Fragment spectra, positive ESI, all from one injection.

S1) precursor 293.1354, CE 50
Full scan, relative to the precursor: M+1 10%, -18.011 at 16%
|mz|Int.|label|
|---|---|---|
|58.034|3.3||
|58.960|3.1||
|70.065|3.5||
|83.060|9.1|C4H7N2+|
|93.045|5.9|C5H5N2+|
|110.071|100.0|C5H8N3+ (C7H9N3O3 lost)|
|156.076|21.1|C6H10N3O2+ (C6H7N3O lost)|
|202.109|3.5||
|275.126|8.1||
[M+H]+ of C12H16N6O3; probably His-his, NC(Cc1c[nH]cn1)C(=O)NC(Cc1c[nH]cn1)C(=O)O or a near isomer. Likely class: Carboxylic acids and derivatives. Estimated probability 0.77. RT 15.6 min.
Possible structures for C12H16N6O3 [M+H]+ (probability): His-his, NC(Cc1c[nH]cn1)C(=O)NC(Cc1c[nH]cn1)C(=O)O: 0.77 | other: 0.23

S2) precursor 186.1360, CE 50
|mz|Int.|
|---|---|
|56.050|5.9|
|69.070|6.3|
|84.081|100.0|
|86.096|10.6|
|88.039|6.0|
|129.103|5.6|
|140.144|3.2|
Unassigned. RT 15.6 min.

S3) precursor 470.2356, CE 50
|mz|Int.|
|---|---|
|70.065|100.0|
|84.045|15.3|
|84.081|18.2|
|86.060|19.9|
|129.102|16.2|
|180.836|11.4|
Low-mass fragments fit 129.102 C6H13N2O+, 86.060 C4H8NO+, 84.081 C5H10N+, 84.045 C4H6NO+, 70.065 C4H8N+. Commonly read as 84.081 (lysine or pipecolate immonium), 84.045 (glutamate or glutamine fragment), 70.065 (proline immonium), though other structures fit. The spectrum may be mixed. RT 15.6 min.

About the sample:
Organism: Escherichia coli
Acquired on: Thermo Orbitrap Exploris 240
Time: 2 h
Material: culture supernatant
Dose: 4x MIC
Strain: clinical isolate
Dataset: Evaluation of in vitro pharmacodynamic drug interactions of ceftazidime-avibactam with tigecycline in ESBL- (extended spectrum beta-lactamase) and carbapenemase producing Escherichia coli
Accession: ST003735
